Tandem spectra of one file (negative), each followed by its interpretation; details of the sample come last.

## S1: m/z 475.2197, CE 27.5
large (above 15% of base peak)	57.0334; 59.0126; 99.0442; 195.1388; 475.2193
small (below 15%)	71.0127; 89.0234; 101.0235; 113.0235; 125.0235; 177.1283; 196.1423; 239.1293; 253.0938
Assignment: Formula candidates: C23H31N4O7-, score 0.14.

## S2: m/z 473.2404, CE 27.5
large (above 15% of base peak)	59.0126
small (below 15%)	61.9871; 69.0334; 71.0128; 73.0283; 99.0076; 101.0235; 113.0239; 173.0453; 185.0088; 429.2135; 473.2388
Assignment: Formula candidates: C24H33N4O6-, score 0.17.

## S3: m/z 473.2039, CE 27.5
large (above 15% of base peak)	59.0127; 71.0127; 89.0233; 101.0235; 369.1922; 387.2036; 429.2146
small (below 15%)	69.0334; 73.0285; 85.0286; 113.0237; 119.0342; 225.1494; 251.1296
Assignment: Formula candidates: C23H29N4O7-, score 0.14. Losses from the precursor: CO2 to 429.2146, C3H2O3 to 387.2036.

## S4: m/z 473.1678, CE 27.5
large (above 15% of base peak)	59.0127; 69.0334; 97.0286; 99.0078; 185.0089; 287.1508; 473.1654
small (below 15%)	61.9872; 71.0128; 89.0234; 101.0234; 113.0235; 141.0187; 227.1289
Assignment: Formula candidates: C22H25N4O8-, score 0.14.

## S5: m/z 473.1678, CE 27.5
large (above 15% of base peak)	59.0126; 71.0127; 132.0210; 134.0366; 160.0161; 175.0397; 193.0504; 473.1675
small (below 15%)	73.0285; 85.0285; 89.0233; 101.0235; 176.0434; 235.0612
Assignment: Formula candidates: C22H25N4O8-, score 0.15.

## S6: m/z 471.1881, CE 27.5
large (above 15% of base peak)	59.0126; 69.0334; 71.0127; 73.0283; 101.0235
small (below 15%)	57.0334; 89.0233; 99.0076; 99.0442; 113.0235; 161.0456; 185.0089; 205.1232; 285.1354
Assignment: Formula candidates: C23H27N4O7-, score 0.09.

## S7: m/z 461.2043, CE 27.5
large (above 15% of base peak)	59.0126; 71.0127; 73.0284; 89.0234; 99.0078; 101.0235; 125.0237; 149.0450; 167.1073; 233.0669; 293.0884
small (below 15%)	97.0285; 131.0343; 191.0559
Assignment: Formula candidates: C22H29N4O7-, score 0.35.

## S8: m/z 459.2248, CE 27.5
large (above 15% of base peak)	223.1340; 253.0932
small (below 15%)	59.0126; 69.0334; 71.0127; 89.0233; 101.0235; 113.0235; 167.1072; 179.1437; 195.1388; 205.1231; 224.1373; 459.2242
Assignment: Ion C22H35O10-, likely [M-H]- of C22H36O10; structure open.
Fragment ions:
195.1388 = C12H19O2-
205.1231 = C13H17O2-
223.1340 = C13H19O3-
253.0932 = C9H17O8-
459.2242 = C22H35O10- (precursor)

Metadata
Source given for the study: Musa balbisiana
Acquired on: Q Exactive
Data set: Reference metabolome of Musa balbisiana, several tissues, redundant spectra removed
